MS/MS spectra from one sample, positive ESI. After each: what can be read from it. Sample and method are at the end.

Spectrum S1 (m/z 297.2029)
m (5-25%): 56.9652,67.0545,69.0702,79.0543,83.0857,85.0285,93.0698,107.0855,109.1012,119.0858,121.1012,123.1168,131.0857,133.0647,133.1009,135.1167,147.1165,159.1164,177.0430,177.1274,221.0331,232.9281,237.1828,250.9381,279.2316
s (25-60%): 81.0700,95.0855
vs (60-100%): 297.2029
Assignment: Precursor loses C2H4O2 to 237.1828. Small ions: 95.0855 C7H11+, 93.0698 C7H9+, 85.0285 C4H5O2+, 83.0857 C6H11+, 81.0700 C6H9+, 79.0543 C6H7+, 69.0702 C5H9+, 67.0545 C5H7+. RT = 5.1 min

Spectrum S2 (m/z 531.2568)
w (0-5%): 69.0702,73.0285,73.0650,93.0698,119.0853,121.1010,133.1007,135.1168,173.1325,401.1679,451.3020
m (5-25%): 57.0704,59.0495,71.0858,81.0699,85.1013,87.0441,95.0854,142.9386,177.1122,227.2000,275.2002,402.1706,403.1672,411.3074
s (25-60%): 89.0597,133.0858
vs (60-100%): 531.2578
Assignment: Small ions: 173.1325 C13H17+, 135.1168 C10H15+, 121.1010 C9H13+, 119.0853 C9H11+, 95.0854 C7H11+, 93.0698 C7H9+, 89.0597 C4H9O2+, 87.0441 C4H7O2+, 85.1013 C6H13+, 81.0699 C6H9+, 73.0650 C4H9O+, 73.0285 C3H5O2+, 71.0858 C5H11+, 69.0702 C5H9+, 59.0495 C3H7O+, 57.0704 C4H9+. RT = 5.8 min

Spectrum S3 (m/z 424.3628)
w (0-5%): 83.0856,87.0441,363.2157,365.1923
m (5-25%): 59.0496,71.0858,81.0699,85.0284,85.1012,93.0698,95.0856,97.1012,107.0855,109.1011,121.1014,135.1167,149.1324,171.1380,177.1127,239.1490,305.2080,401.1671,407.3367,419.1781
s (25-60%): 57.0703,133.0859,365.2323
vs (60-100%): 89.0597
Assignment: Tentatively Laureth-5, CCCCCCCCCCCCOCCOCCOCCOCCOCCO or a related isomer (C22H46O6, [M+NH4]+). RT = 5.8 min.
Peaks: 407.3367 C22H47O6+ loss of NH3; 239.1490 C10H23O6+; 171.1380 C10H19O2+; 149.1324 C11H17+; 135.1167 C10H15+; 121.1014 C9H13+; 109.1011 C8H13+; 107.0855 C8H11+; 97.1012 C7H13+; 95.0856 C7H11+; 93.0698 C7H9+; 87.0441 C4H7O2+; 85.1012 C6H13+; 85.0284 C4H5O2+; 83.0856 C6H11+; 81.0699 C6H9+; 71.0858 C5H11+; 59.0496 C3H7O+; 57.0703 C4H9+
Ranked candidates for C22H46O6 [M+NH4]+: Laureth-5, CCCCCCCCCCCCOCCOCCOCCOCCOCCO (0.66); CCCCCC(C)CCCCCOCCOCCOCCOCCOCCO (0.07); CCCCCCCCC(C)CCOCCOCCOCCOCCOCCO (0.06); CCCCCCC(C)CCCCOCCOCCOCCOCCOCCO (0.03); something else (0.18)

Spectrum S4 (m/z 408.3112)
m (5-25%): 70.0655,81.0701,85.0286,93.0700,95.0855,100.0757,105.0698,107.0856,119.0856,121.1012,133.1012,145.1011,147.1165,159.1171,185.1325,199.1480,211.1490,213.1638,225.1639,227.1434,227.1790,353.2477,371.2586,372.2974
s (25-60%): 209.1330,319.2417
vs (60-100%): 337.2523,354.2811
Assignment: Ion C24H42NO4+, likely [M+H]+ of C24H41NO4; structure open. RT = 4.5 min.
Peaks: 337.2523 C24H33O+ loss of H9NO3; 319.2417 C24H31+ loss of H11NO4; 213.1638 C16H21+; 211.1490 C16H19+; 209.1330 C16H17+; 199.1480 C15H19+; 185.1325 C14H17+; 159.1171 C12H15+; 147.1165 C11H15+; 145.1011 C11H13+; 121.1012 C9H13+; 119.0856 C9H11+; 107.0856 C8H11+; 105.0698 C8H9+; 100.0757 C5H10NO+; 95.0855 C7H11+; 93.0700 C7H9+; 85.0286 C4H5O2+; 81.0701 C6H9+; 70.0655 C4H8N+
Ranked candidates for C24H41NO4 [M+H]+: CC(CCC(N)=O)C1CCC2C3C(O)CC4CC(O)CCC4(C)C3CC(O)C12C (0.45); CC(CCC(=O)O)C1CCC2C3C(O)CC4CC(N)CCC4(C)C3CC(O)C12C (0.05); something else (0.50)

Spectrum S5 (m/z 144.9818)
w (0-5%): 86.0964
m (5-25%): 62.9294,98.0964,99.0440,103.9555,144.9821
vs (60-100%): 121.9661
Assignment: Likely inorganic or metal-containing ion. RT = 8.6 min

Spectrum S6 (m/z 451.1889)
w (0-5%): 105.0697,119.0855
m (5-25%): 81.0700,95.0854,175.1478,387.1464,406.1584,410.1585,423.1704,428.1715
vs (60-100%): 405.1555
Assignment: Small ions: 95.0854 C7H11+, 81.0700 C6H9+. RT = 5.3 min

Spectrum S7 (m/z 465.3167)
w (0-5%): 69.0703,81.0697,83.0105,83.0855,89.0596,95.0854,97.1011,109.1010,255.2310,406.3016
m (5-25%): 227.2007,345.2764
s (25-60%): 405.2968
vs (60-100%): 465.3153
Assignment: Precursor loses C2H4O2 to 405.2968. Small ions: 109.1010 C8H13+, 97.1011 C7H13+, 95.0854 C7H11+, 89.0596 C4H9O2+, 83.0855 C6H11+, 81.0697 C6H9+, 69.0703 C5H9+. Formula candidates: C25H46NaO6+ (87% of fragment height). RT = 8.2 min

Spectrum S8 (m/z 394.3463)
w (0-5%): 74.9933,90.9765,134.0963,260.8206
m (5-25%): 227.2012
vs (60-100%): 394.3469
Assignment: Best ion formula, uncertain: C28H44N+. RT = 9.4 min

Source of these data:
Organism or sample type: Homo sapiens
Acquired on: Q Exactive
Study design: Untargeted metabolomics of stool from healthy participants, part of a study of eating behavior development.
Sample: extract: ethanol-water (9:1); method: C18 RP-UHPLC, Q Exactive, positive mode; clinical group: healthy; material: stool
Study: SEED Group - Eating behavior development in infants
